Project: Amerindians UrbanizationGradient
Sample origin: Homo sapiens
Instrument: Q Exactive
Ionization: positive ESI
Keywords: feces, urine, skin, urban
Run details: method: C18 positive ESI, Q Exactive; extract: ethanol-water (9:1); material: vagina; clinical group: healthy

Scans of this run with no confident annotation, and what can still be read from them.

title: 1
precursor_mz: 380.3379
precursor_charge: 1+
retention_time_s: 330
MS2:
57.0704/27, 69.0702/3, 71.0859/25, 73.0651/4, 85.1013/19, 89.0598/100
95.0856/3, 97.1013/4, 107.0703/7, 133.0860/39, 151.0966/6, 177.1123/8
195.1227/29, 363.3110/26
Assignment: Likely 3,6,9,12-Tetraoxatetracosan-1-ol, CCCCCCCCCCCCOCCOCCOCCOCCO or a close isomer (C20H42O5, [M+NH4]+). Likely class: Organooxygen compounds. Estimated probability 0.79.
Annotated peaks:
  m/z 57.0704 C4H9+
  m/z 71.0859 C5H11+
  m/z 85.1013 C6H13+
  m/z 107.0703 C4H11O3+
  m/z 151.0966 C6H15O4+
  m/z 195.1227 C8H19O5+ (C12H27N lost)
  m/z 363.3110 C20H43O5+ (NH3 lost)
Possible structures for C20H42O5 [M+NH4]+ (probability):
  3,6,9,12-Tetraoxatetracosan-1-ol, CCCCCCCCCCCCOCCOCCOCCOCCO: 79%
  2-[2-[2-[2-(5-methylundecoxy)ethoxy]ethoxy]ethoxy]ethanol, CCCCCCC(C)CCCCOCCOCCOCCOCCO: 5%
  none of these: 16%

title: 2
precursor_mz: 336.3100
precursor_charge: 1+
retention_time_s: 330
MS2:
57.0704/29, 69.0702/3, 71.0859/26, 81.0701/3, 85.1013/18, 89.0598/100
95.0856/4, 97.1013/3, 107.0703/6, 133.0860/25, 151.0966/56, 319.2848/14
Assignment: Likely Triethylene Glycol Monododecyl Ether, CCCCCCCCCCCCOCCOCCOCCO or a close isomer (C18H38O4, [M+NH4]+). Likely class: Organooxygen compounds. Estimated probability 0.79.
Annotated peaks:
  m/z 57.0704 C4H9+
  m/z 71.0859 C5H11+
  m/z 85.1013 C6H13+
  m/z 107.0703 C4H11O3+
  m/z 151.0966 C6H15O4+ (C12H27N lost)
  m/z 319.2848 C18H39O4+ (NH3 lost)
Possible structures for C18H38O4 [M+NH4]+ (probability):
  Triethylene Glycol Monododecyl Ether, CCCCCCCCCCCCOCCOCCOCCO: 79%
  2-[2-[2-(10-methylundecoxy)ethoxy]ethoxy]ethanol, CC(C)CCCCCCCCCOCCOCCOCCO: 3%
  none of these: 18%

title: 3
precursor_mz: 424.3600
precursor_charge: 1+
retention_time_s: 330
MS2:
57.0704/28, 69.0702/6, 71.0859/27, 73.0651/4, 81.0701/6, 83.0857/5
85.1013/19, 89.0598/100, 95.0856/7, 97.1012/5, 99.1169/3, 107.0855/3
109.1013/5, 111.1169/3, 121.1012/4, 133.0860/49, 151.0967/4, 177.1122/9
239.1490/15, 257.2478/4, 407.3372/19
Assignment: [M+NH4]+ of C22H46O6; a weak lead is Laureth-5, CCCCCCCCCCCCOCCOCCOCCOCCOCCO or something close to it. Likely class: Organooxygen compounds. Estimated probability 0.68.
Annotated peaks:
  m/z 57.0704 C4H9+
  m/z 69.0702 C5H9+
  m/z 71.0859 C5H11+
  m/z 73.0651 C4H9O+
  m/z 81.0701 C6H9+
  m/z 83.0857 C6H11+
  m/z 85.1013 C6H13+
  m/z 95.0856 C7H11+
  m/z 97.1012 C7H13+
  m/z 109.1013 C8H13+
  m/z 239.1490 C10H23O6+ (C12H27N lost)
  m/z 407.3372 C22H47O6+ (NH3 lost)
Possible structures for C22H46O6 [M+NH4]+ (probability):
  Laureth-5, CCCCCCCCCCCCOCCOCCOCCOCCOCCO: 68%
  CCCCCC(C)CCCCCOCCOCCOCCOCCOCCO: 7%
  CCCCCCCCC(C)CCOCCOCCOCCOCCOCCO: 6%
  CCCCCCC(C)CCCCOCCOCCOCCOCCOCCO: 3%
  none of these: 16%

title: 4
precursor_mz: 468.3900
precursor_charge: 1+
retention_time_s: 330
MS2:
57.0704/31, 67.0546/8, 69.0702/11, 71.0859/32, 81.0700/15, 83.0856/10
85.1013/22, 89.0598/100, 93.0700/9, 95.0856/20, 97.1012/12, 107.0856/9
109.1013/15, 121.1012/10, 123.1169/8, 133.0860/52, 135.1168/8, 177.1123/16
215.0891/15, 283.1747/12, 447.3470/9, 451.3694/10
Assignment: Ion C24H54NO7+, likely [M+NH4]+ of C24H50O7; structure open. Estimated probability 0.76.
Annotated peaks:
  m/z 57.0704 C4H9+
  m/z 67.0546 C5H7+
  m/z 69.0702 C5H9+
  m/z 71.0859 C5H11+
  m/z 81.0700 C6H9+
  m/z 83.0856 C6H11+
  m/z 85.1013 C6H13+
  m/z 93.0700 C7H9+
  m/z 95.0856 C7H11+
  m/z 97.1012 C7H13+
  m/z 107.0856 C8H11+
  m/z 109.1013 C8H13+
  m/z 123.1169 C9H15+
  m/z 135.1168 C10H15+
  m/z 283.1747 C12H27O7+ (C12H27N lost)
Possible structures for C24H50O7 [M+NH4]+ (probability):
  Hexaethylene glycol monododecyl ether, CCCCCCCCCCCCOCCOCCOCCOCCOCCOCCO: 49%
  none of these: 51%

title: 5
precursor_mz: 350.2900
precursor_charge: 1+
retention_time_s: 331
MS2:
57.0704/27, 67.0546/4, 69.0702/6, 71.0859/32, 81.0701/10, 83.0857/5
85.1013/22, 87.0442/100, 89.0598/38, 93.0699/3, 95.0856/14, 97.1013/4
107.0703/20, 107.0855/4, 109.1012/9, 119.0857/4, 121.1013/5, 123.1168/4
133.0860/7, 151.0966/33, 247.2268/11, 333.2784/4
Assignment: Ion C18H40NO5+, likely [M+NH4]+ of C18H36O5; structure open. Estimated probability 0.81.
Annotated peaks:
  m/z 57.0704 C4H9+
  m/z 67.0546 C5H7+
  m/z 69.0702 C5H9+
  m/z 71.0859 C5H11+
  m/z 81.0701 C6H9+
  m/z 83.0857 C6H11+
  m/z 85.1013 C6H13+
  m/z 87.0442 C4H7O2+
  m/z 95.0856 C7H11+
  m/z 97.1013 C7H13+
  m/z 107.0703 C4H11O3+
  m/z 107.0855 C8H11+
  m/z 109.1012 C8H13+
  m/z 123.1168 C9H15+
  m/z 151.0966 C6H15O4+ (C12H25NO lost)
  m/z 247.2268 C14H31O3+ (C4H9NO2 lost)
Possible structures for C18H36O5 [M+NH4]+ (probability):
  4-[2-(2-decoxyethoxy)ethoxy]butanoic acid, CCCCCCCCCCOCCOCCOCCCC(=O)O: 20%
  none of these: 80%

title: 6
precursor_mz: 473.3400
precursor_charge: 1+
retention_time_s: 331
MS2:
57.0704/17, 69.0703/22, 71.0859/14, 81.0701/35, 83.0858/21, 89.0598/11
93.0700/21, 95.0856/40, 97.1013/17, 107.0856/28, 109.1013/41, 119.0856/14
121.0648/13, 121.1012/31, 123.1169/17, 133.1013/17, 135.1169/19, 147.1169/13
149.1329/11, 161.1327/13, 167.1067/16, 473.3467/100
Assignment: Fragments with one fitting formula: 161.1327 C12H17+, 149.1329 C11H17+, 147.1169 C11H15+, 135.1169 C10H15+, 123.1169 C9H15+, 119.0856 C9H11+, 109.1013 C8H13+, 107.0856 C8H11+, 97.1013 C7H13+, 95.0856 C7H11+, 93.0700 C7H9+, 89.0598 C4H9O2+, 83.0858 C6H11+, 81.0701 C6H9+, 71.0859 C5H11+, 69.0703 C5H9+, 57.0704 C4H9+.

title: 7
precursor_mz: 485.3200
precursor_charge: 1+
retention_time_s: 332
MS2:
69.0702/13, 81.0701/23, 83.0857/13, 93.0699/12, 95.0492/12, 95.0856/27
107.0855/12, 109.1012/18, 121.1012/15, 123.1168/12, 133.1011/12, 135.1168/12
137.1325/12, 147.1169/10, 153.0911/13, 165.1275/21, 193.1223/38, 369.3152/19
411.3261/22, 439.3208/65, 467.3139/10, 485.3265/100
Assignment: Ion formula probably C28H46NaO5+. Another ion of the same compound would help confirm this. Estimated probability 0.69.
Annotated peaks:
  m/z 69.0702 C5H9+
  m/z 81.0701 C6H9+
  m/z 83.0857 C6H11+
  m/z 93.0699 C7H9+
  m/z 95.0492 C6H7O+
  m/z 95.0856 C7H11+
  m/z 107.0855 C8H11+
  m/z 109.1012 C8H13+
  m/z 123.1168 C9H15+
  m/z 135.1168 C10H15+
  m/z 137.1325 C10H17+
  m/z 147.1169 C11H15+
  m/z 153.0911 C9H13O2+
  m/z 165.1275 C11H17O+
  m/z 193.1223 C12H17O2+
  m/z 439.3208 C27H44NaO3+ (CH2O2 lost)
  m/z 467.3139 C28H44NaO4+ (H2O lost)
  m/z 485.3265 C28H46NaO5+ precursor

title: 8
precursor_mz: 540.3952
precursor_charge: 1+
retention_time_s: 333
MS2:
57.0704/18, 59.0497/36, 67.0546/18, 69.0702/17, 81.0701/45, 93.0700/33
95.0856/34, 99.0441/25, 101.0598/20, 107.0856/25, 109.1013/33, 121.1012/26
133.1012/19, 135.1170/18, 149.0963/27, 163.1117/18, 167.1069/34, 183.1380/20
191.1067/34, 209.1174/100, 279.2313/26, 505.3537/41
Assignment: Fragments with one fitting formula: 135.1170 C10H15+, 109.1013 C8H13+, 107.0856 C8H11+, 95.0856 C7H11+, 93.0700 C7H9+, 81.0701 C6H9+, 69.0702 C5H9+, 67.0546 C5H7+, 59.0497 C3H7O+, 57.0704 C4H9+.

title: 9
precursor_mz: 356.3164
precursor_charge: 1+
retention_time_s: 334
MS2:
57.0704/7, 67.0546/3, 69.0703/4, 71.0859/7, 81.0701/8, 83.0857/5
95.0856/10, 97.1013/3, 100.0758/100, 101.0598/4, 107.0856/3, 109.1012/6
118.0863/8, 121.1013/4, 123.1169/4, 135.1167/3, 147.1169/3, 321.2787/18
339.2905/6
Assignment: Ion formula probably C21H42NO3+. A better scan would help confirm this. Estimated probability 0.78.
Annotated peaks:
  m/z 57.0704 C4H9+
  m/z 69.0703 C5H9+
  m/z 71.0859 C5H11+
  m/z 81.0701 C6H9+
  m/z 83.0857 C6H11+
  m/z 95.0856 C7H11+
  m/z 100.0758 C5H10NO+
  m/z 109.1012 C8H13+
  m/z 118.0863 C5H12NO2+
  m/z 321.2787 C21H37O2+ (H2O + NH3 lost)
  m/z 339.2905 C21H39O3+ (NH3 lost)

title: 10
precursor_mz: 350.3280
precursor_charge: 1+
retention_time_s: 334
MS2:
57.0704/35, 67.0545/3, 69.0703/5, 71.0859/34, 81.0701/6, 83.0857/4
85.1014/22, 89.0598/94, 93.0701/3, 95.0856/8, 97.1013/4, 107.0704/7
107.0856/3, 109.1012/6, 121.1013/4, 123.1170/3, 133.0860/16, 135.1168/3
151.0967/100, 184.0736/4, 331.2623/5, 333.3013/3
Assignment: [M+NH4]+ of C19H40O4; a weak lead is 2-[2-(2-tridecoxyethoxy)ethoxy]ethanol, CCCCCCCCCCCCCOCCOCCOCCO or something close to it. Likely class: Organooxygen compounds. Estimated probability 0.56.
Annotated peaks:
  m/z 57.0704 C4H9+
  m/z 69.0703 C5H9+
  m/z 71.0859 C5H11+
  m/z 81.0701 C6H9+
  m/z 83.0857 C6H11+
  m/z 85.1014 C6H13+
  m/z 95.0856 C7H11+
  m/z 107.0704 C4H11O3+
  m/z 109.1012 C8H13+
  m/z 151.0967 C6H15O4+ (C13H29N lost)
Possible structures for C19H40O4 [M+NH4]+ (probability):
  2-[2-(2-tridecoxyethoxy)ethoxy]ethanol, CCCCCCCCCCCCCOCCOCCOCCO: 56%
  2-[2-[2-(11-methyldodecoxy)ethoxy]ethoxy]ethanol, CC(C)CCCCCCCCCCOCCOCCOCCO: 7%
  none of these: 37%

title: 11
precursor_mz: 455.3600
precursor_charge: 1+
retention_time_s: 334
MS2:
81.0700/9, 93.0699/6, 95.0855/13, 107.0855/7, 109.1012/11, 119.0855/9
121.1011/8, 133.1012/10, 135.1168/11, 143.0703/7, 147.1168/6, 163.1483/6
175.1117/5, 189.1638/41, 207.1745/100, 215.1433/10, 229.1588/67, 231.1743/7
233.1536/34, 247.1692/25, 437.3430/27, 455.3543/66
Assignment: Candidate ion formulas, none certain: C24H47N4O4+, score 0.08. Fragments with one fitting formula: 163.1483 C12H19+, 147.1168 C11H15+, 135.1168 C10H15+, 119.0855 C9H11+, 109.1012 C8H13+, 107.0855 C8H11+, 95.0855 C7H11+, 93.0699 C7H9+, 81.0700 C6H9+.

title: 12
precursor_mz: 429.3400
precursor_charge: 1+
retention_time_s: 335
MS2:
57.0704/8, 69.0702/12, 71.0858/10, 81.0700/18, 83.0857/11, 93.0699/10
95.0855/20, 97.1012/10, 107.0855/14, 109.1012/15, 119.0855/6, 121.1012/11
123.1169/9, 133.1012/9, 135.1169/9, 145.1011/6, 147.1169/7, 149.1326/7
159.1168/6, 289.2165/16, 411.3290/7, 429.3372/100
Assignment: Neutral losses: H2O to 411.3290. Fragments with one fitting formula: 159.1168 C12H15+, 149.1326 C11H17+, 147.1169 C11H15+, 145.1011 C11H13+, 135.1169 C10H15+, 123.1169 C9H15+, 119.0855 C9H11+, 109.1012 C8H13+, 107.0855 C8H11+, 97.1012 C7H13+, 95.0855 C7H11+, 93.0699 C7H9+, 83.0857 C6H11+, 81.0700 C6H9+, 71.0858 C5H11+, 69.0702 C5H9+, 57.0704 C4H9+.

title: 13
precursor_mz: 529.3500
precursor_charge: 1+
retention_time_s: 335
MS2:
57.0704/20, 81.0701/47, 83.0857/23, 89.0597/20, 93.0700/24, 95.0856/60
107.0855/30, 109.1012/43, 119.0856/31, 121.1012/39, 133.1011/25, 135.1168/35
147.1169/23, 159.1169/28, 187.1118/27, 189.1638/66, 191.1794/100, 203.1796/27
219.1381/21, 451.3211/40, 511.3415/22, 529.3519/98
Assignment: Ion C30H50NaO6+, likely [M+Na]+ of C30H50O6; structure open. Estimated probability 0.77.
Annotated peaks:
  m/z 57.0704 C4H9+
  m/z 81.0701 C6H9+
  m/z 83.0857 C6H11+
  m/z 93.0700 C7H9+
  m/z 95.0856 C7H11+
  m/z 107.0855 C8H11+
  m/z 109.1012 C8H13+
  m/z 119.0856 C9H11+
  m/z 135.1168 C10H15+
  m/z 147.1169 C11H15+
  m/z 159.1169 C12H15+
  m/z 187.1118 C13H15O+
  m/z 189.1638 C14H21+
  m/z 191.1794 C14H23+
  m/z 203.1796 C15H23+
  m/z 219.1381 C14H19O2+
  m/z 511.3415 C30H48NaO5+ (H2O lost)
  m/z 529.3519 C30H50NaO6+ precursor

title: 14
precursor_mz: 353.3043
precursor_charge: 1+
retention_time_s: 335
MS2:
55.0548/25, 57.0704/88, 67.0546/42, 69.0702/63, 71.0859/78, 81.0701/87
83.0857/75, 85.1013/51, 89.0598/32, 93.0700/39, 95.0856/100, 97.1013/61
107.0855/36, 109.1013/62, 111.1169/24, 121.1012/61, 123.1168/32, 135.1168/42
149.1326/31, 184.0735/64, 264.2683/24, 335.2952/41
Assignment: Neutral losses: H2O to 335.2952. Fragments with one fitting formula: 149.1326 C11H17+, 135.1168 C10H15+, 123.1168 C9H15+, 111.1169 C8H15+, 109.1013 C8H13+, 107.0855 C8H11+, 97.1013 C7H13+, 95.0856 C7H11+, 93.0700 C7H9+, 89.0598 C4H9O2+, 85.1013 C6H13+, 83.0857 C6H11+, 81.0701 C6H9+, 71.0859 C5H11+, 69.0702 C5H9+, 67.0546 C5H7+, 57.0704 C4H9+, 55.0548 C4H7+.

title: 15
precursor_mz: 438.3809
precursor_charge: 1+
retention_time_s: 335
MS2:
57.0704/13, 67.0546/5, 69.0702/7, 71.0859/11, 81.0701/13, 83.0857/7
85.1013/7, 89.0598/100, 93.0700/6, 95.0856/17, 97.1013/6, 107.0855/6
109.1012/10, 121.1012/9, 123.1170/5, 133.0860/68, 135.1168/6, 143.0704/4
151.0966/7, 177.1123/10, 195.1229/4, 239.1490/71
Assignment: Ion C23H52NO6+, likely [M+NH4]+ of C23H48O6; structure open. A better scan would help confirm this. Estimated probability 0.72.
Annotated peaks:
  m/z 57.0704 C4H9+
  m/z 67.0546 C5H7+
  m/z 69.0702 C5H9+
  m/z 71.0859 C5H11+
  m/z 81.0701 C6H9+
  m/z 83.0857 C6H11+
  m/z 85.1013 C6H13+
  m/z 93.0700 C7H9+
  m/z 95.0856 C7H11+
  m/z 97.1013 C7H13+
  m/z 107.0855 C8H11+
  m/z 109.1012 C8H13+
  m/z 123.1170 C9H15+
  m/z 135.1168 C10H15+
  m/z 143.0704 C7H11O3+
  m/z 151.0966 C6H15O4+
  m/z 195.1229 C8H19O5+
  m/z 239.1490 C10H23O6+ (C13H29N lost)
Possible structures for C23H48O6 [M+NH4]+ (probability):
  2-[2-[2-[2-(2-tridecoxyethoxy)ethoxy]ethoxy]ethoxy]ethanol, CCCCCCCCCCCCCOCCOCCOCCOCCOCCO: 20%
  none of these: 80%

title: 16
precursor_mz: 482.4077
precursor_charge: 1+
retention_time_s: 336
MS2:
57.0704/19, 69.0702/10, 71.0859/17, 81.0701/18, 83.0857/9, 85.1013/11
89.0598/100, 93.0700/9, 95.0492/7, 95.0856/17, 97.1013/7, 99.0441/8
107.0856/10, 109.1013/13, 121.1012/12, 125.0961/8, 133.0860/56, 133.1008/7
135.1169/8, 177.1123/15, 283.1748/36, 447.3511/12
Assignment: Ion C25H56NO7+, likely [M+NH4]+ of C25H52O7; structure open. A better scan would help confirm this. Estimated probability 0.77.
Annotated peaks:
  m/z 57.0704 C4H9+
  m/z 69.0702 C5H9+
  m/z 71.0859 C5H11+
  m/z 81.0701 C6H9+
  m/z 83.0857 C6H11+
  m/z 85.1013 C6H13+
  m/z 93.0700 C7H9+
  m/z 95.0492 C6H7O+
  m/z 95.0856 C7H11+
  m/z 97.1013 C7H13+
  m/z 99.0441 C5H7O2+
  m/z 107.0856 C8H11+
  m/z 109.1013 C8H13+
  m/z 135.1169 C10H15+
  m/z 283.1748 C12H27O7+ (C13H29N lost)
Possible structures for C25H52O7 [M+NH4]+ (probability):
  CCCCCCCCCCCCCOCCOCCOCCOCCOCCOCCO: 22%
  CCCCCCCCCCCC(C)OCCOCCOCCOCCOCCOCCO (in silico): 6%
  none of these: 72%

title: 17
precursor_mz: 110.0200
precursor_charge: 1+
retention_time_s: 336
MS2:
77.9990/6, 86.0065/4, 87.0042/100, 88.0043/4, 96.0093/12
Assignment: Probably not a sample metabolite as such: magnesium adduct ion, MgC2H4N3O+. A better scan would help confirm this. Estimated probability 0.90.

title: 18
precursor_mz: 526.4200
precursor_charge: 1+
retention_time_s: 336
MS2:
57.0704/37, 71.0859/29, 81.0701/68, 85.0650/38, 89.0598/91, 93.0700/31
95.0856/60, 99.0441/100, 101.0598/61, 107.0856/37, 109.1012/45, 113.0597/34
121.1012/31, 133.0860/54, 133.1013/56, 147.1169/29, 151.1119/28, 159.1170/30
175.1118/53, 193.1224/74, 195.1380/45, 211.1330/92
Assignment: Fragments with one fitting formula: 159.1170 C12H15+, 147.1169 C11H15+, 109.1012 C8H13+, 107.0856 C8H11+, 95.0856 C7H11+, 93.0700 C7H9+, 89.0598 C4H9O2+, 81.0701 C6H9+, 71.0859 C5H11+, 57.0704 C4H9+.

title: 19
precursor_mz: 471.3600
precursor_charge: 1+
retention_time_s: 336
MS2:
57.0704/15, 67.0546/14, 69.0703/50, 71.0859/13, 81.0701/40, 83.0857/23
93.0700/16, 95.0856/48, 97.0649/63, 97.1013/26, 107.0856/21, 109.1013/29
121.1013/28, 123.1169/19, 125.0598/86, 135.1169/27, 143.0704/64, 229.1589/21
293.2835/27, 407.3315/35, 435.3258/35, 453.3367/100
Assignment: Fragments with one fitting formula: 135.1169 C10H15+, 123.1169 C9H15+, 109.1013 C8H13+, 107.0856 C8H11+, 97.1013 C7H13+, 95.0856 C7H11+, 93.0700 C7H9+, 83.0857 C6H11+, 81.0701 C6H9+, 71.0859 C5H11+, 69.0703 C5H9+, 67.0546 C5H7+, 57.0704 C4H9+.

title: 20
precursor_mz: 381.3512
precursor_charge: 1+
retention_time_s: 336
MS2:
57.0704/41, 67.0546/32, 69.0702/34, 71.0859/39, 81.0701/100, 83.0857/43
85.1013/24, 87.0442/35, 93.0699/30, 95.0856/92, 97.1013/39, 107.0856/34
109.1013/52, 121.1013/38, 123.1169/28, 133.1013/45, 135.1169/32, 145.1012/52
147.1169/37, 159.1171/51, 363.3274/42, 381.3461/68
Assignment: Fragments with one fitting formula: 159.1171 C12H15+, 147.1169 C11H15+, 145.1012 C11H13+, 135.1169 C10H15+, 123.1169 C9H15+, 109.1013 C8H13+, 107.0856 C8H11+, 97.1013 C7H13+, 95.0856 C7H11+, 93.0699 C7H9+, 87.0442 C4H7O2+, 85.1013 C6H13+, 83.0857 C6H11+, 81.0701 C6H9+, 71.0859 C5H11+, 69.0702 C5H9+, 67.0546 C5H7+, 57.0704 C4H9+.

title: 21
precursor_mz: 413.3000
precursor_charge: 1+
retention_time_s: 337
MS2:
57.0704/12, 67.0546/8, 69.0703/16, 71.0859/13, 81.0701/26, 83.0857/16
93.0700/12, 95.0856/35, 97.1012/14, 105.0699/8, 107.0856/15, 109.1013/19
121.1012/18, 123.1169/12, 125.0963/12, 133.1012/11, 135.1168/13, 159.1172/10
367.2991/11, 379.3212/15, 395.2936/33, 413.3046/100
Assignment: Candidate ion formulas, none certain: C25H42NaO3+, score 0.12. Fragments with one fitting formula: 159.1172 C12H15+, 135.1168 C10H15+, 123.1169 C9H15+, 109.1013 C8H13+, 107.0856 C8H11+, 105.0699 C8H9+, 97.1012 C7H13+, 95.0856 C7H11+, 93.0700 C7H9+, 83.0857 C6H11+, 81.0701 C6H9+, 71.0859 C5H11+, 69.0703 C5H9+, 67.0546 C5H7+, 57.0704 C4H9+.

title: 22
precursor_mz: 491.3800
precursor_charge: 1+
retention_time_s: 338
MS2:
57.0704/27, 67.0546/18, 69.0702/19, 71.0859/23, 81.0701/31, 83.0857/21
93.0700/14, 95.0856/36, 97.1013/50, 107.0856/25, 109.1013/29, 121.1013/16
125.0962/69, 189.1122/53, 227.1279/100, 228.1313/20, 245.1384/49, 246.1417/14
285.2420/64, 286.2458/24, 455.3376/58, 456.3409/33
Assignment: Fragments with one fitting formula: 109.1013 C8H13+, 107.0856 C8H11+, 97.1013 C7H13+, 95.0856 C7H11+, 93.0700 C7H9+, 83.0857 C6H11+, 81.0701 C6H9+, 71.0859 C5H11+, 69.0702 C5H9+, 67.0546 C5H7+, 57.0704 C4H9+.
